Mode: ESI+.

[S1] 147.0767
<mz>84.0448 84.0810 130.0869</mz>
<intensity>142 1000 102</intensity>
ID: The ion is C5H11N2O3+. A better scan would help confirm this. Retention 0.2 min.

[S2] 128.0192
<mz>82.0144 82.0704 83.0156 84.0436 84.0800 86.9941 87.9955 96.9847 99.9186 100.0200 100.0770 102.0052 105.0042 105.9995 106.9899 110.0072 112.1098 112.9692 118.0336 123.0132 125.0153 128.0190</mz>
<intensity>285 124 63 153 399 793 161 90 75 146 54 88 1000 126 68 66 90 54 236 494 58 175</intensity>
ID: Probably not a sample metabolite as such: magnesium adduct ion, MgC3H6NO3+. (p = 0.66). Retention 0.3 min.

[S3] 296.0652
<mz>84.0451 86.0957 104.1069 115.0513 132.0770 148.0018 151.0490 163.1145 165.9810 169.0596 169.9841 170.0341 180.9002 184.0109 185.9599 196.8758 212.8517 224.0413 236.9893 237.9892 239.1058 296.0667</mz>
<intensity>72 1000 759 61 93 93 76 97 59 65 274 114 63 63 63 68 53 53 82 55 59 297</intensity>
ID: Small ions: 104.1069 C5H14NO+, 86.0957 C5H12N+, 84.0451 C4H6NO+. Retention 0.3 min.

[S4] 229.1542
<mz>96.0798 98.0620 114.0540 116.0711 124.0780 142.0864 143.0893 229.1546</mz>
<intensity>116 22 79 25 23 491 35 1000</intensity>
<ion>"C6H10N+" "C5H8NO+" "C5H8NO2+" "C5H10NO2+" "" "C7H12NO2+ (loss of C4H9NO)" "" "C11H21N2O3+ (precursor)"</ion>
ID: [M]+ of C11H21N2O3; best candidate, uncertain: Tmap, CC(C(=O)N1CCCC1C(=O)[O-])[N+](C)(C)C. (p = 0.69). Retention 0.3 min.
Possible structures (probability): Tmap, CC(C(=O)N1CCCC1C(=O)[O-])[N+](C)(C)C as [M]+: 69%; C[N+](C)(C)CCC(=O)N1CCCC1C(=O)O as [M]+ (in silico): 3%; not listed: 28%

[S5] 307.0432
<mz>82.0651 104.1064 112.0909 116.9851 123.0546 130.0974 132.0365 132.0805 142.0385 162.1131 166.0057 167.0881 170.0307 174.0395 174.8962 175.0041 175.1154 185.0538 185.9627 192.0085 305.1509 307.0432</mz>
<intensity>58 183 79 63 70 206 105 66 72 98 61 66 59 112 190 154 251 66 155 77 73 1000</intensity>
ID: Small ions: 104.1064 C5H14NO+. Retention 0.3 min.

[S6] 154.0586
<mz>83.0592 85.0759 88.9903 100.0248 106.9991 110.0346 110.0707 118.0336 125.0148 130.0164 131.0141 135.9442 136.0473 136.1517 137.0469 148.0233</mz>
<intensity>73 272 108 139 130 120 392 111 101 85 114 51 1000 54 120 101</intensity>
<ion>"" "C4H9N2+ (loss of NNaO2)" "" "" "" "" "C3H9N3Na+ (loss of CO2)" "" "" "" "" "" "C4H7N3NaO+ (loss of H2O)" "" "" ""</ion>
ID: Best ion formula, uncertain: C4H9N3NaO2+. (p = 0.84). Retention 0.4 min.
Possible structures for C4H9N3O2 [M+Na]+ (probability): Creatine, CN(CC(=O)O)C(=N)N: 36%; triazinane-4-carboxylic acid, O=C(O)C1CCNNN1: 3%; not listed: 61%

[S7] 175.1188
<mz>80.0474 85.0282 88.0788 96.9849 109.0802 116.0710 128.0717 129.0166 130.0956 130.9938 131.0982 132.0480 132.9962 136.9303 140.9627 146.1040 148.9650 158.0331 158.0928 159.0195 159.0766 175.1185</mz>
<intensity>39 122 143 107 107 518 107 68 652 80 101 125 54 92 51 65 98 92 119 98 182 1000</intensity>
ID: Best ion formula, uncertain: C6H15N4O2+. Retention 0.4 min.

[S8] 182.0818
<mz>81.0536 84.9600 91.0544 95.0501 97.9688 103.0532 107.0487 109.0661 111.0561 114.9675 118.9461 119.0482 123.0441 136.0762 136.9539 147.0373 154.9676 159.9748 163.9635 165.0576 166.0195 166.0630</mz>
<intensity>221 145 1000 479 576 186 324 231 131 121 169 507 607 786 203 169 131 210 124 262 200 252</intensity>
<ion>"" "" "C7H7+ (loss of C2H5NO3)" "C6H7O+ (loss of C3H5NO2)" "" "C8H7+ (loss of CH5NO3)" "C7H7O+ (loss of C2H5NO2)" "C7H9O+ (loss of C2H3NO2)" "" "" "" "C8H7O+ (loss of CH5NO2)" "C7H7O2+ (loss of C2H5NO)" "C8H10NO+ (loss of CH2O2)" "" "" "" "" "" "" "" ""</ion>
ID: Likely formula C9H11NO3 ([M+H]+, ion C9H12NO3+). Likely class: Carboxylic acids and derivatives. (p = 0.79). Retention 0.5 min.
Possible structures for C9H11NO3 [M+H]+ (probability): Tyrosine, NC(Cc1ccc(O)cc1)C(=O)O: 22%; 3-Hydroxyphenylalanine, NC(Cc1cccc(O)c1)C(=O)O: 4%; o-Tyrosine, NC(Cc1ccccc1O)C(=O)O: 3%; not listed: 71%

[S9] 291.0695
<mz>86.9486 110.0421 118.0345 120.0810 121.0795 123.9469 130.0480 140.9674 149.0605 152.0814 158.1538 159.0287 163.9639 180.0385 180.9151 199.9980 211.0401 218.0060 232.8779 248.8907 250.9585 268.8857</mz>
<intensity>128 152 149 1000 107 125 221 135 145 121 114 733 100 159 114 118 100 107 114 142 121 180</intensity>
<ion>"" "" "" "C8H10N+" "" "" "" "" "" "" "" "" "" "" "" "" "" "C8H5NNaO5+ (loss of C2H7N3)" "" "" "" ""</ion>
ID: [M+Na]+ of C10H12N4O5; best candidate, uncertain: Inosine, O=c1nc[nH]c2c1ncn2C1OC(CO)C(O)C1O. A better scan would help confirm this. (p = 0.56). Retention 0.6 min.
Possible structures for C10H12N4O5 [M+Na]+ (probability): Inosine, O=c1nc[nH]c2c1ncn2C1OC(CO)C(O)C1O: 56%; Allopurinol riboside, OCC1OC(n2ncc3c(O)ncnc32)C(O)C1O: 3%; not listed: 41%

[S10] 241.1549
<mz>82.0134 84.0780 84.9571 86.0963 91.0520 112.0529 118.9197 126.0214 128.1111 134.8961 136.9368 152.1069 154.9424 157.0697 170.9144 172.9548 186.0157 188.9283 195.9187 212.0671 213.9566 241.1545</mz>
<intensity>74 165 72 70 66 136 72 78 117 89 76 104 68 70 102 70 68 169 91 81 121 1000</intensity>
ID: Best ion formula, uncertain: C12H21N2O3+. A better scan would help confirm this. Retention 0.6 min.

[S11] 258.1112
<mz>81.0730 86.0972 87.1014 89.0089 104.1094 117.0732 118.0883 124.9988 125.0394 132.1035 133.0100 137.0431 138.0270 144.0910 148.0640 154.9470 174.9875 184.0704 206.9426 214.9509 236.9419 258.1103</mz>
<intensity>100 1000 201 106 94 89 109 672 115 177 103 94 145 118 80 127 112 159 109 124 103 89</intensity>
<ion>"" "C5H12N+" "" "" "" "" "" "C2H6O4P+" "" "C6H14NO2+" "" "" "" "" "" "" "" "" "" "" "" "C8H21NO6P+ (precursor)"</ion>
ID: Best ion formula, uncertain: C8H21NO6P+. (p = 0.88). Retention 0.6 min.

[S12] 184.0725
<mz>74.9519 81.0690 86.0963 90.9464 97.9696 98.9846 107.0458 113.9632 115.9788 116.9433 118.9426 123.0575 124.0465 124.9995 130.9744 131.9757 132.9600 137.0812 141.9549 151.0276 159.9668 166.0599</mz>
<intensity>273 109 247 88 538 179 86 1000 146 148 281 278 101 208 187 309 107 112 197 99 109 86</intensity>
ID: Best ion formula, uncertain: C5H15NO4P+. A better scan would help confirm this. Some main peaks are unassigned, so the spectrum may be mixed. Retention 0.7 min.

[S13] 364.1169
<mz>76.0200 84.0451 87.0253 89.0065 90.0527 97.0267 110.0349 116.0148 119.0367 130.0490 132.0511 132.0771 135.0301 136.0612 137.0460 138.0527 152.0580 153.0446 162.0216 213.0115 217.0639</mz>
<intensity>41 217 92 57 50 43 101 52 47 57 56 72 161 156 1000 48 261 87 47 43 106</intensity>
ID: Ranked ion formulas (unconfirmed): C13H22N3O7S+, score 0.10. Small ions: 84.0451 C4H6NO+. Retention 0.7 min.

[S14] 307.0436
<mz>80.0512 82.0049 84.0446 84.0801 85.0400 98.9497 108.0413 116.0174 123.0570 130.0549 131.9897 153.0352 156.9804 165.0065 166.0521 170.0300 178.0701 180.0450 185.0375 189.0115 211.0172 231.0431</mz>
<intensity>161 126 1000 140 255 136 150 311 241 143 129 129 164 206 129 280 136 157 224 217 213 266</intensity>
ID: Small ions: 85.0400 C3H5N2O+, 84.0801 C5H10N+, 80.0512 C5H6N+. Retention 0.9 min.

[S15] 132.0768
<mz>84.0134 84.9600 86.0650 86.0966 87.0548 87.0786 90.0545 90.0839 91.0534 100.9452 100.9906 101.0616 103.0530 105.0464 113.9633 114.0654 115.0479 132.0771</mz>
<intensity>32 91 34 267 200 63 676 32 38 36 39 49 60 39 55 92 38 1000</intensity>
<ion>"" "" "" "" "C3H7N2O+ (loss of CH3NO)" "" "C3H8NO2+ (loss of CH2N2)" "" "" "" "" "" "" "" "" "C4H8N3O+ (loss of H2O)" "" "C4H10N3O2+ (precursor)"</ion>
ID: [M+H]+ of C4H9N3O2; best candidate, uncertain: Creatine, CN(CC(=O)O)C(=N)N. Likely class: Carboxylic acids and derivatives. (p = 0.63). Retention 0.9 min.
Possible structures for C4H9N3O2 [M+H]+ (probability): Creatine, CN(CC(=O)O)C(=N)N: 63%; not listed: 37%

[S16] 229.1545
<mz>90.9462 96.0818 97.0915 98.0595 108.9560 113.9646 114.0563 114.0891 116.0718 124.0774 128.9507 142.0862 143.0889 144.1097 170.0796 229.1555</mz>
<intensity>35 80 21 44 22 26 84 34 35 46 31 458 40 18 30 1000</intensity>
<ion>"" "C6H10N+" "" "C5H8NO+" "" "" "C5H8NO2+" "" "C5H10NO2+" "C7H10NO+" "" "C7H12NO2+ (loss of C4H9NO)" "" "" "C8H12NO3+ (loss of C3H9N)" "C11H21N2O3+ (precursor)"</ion>
ID: [M]+ of C11H21N2O3; best candidate, uncertain: Tmap, CC(C(=O)N1CCCC1C(=O)[O-])[N+](C)(C)C. (p = 0.65). Retention 0.9 min.
Possible structures (probability): Tmap, CC(C(=O)N1CCCC1C(=O)[O-])[N+](C)(C)C as [M]+: 65%; C[N+](C)(C)CCC(=O)N1CCCC1C(=O)O as [M]+ (in silico): 3%; not listed: 32%

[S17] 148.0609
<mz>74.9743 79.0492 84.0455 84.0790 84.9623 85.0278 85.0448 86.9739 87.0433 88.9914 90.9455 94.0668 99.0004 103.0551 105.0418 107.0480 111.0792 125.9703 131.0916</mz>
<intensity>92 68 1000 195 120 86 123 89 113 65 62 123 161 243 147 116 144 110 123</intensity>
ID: Likely formula C5H9NO4 ([M+H]+, ion C5H10NO4+). Some main peaks are unassigned, so the spectrum may be mixed. Retention 0.9 min.

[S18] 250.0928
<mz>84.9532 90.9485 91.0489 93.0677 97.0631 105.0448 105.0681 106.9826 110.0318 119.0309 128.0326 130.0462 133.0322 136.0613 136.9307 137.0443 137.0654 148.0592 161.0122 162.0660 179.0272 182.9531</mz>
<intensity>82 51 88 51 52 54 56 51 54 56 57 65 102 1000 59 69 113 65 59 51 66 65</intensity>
<ion>"" "" "C2H7N2O2+" "" "" "C6H5N2+" "" "" "" "" "" "" "" "C5H6N5+" "" "C5H5N4O+" "" "" "" "C8H8N3O+ (loss of C2H4N2O2)" "" ""</ion>
ID: Likely formula C10H11N5O3 ([M+H]+, ion C10H12N5O3+). A better scan would help confirm this. (p = 0.74). Retention 1.2 min.

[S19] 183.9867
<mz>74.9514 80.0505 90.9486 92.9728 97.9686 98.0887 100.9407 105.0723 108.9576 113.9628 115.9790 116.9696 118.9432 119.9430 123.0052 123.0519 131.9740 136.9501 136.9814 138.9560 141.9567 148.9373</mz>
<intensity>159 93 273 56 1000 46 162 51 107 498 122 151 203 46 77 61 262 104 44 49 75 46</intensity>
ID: Reads as inorganic or metal-containing ion. (p = 0.80). Retention 1.2 min.

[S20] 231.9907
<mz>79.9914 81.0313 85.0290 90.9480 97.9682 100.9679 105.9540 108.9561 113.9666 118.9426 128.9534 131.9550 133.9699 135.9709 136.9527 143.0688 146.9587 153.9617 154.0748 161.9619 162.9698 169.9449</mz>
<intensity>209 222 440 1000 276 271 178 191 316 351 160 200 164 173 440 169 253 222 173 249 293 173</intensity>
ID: Reads as inorganic or metal-containing ion. A better scan would help confirm this. (p = 0.78). Retention 1.4 min.

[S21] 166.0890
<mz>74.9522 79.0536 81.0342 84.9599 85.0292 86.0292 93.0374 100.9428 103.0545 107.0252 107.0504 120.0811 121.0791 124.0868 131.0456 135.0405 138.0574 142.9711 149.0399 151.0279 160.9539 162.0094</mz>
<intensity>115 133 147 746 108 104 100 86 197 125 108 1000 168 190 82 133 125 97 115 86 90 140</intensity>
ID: Neutral losses: C2H4 to 138.0574. Small ions: 85.0292 C4H5O2+. Retention 1.4 min.

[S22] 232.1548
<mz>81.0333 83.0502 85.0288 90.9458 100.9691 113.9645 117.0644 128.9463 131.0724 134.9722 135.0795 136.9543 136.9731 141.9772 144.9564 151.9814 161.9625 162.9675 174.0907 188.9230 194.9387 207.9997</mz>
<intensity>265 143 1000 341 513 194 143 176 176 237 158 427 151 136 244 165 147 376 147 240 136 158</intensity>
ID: Best ion formula, uncertain: C11H22NO4+. Some main peaks are unassigned, so the spectrum may be mixed. Retention 1.5 min.

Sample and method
Sample origin: Mus musculus
Instrument: maXis
Study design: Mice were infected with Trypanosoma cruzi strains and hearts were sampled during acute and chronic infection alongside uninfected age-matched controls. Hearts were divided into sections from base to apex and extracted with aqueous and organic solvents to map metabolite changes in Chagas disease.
Material: heart tissue
Health: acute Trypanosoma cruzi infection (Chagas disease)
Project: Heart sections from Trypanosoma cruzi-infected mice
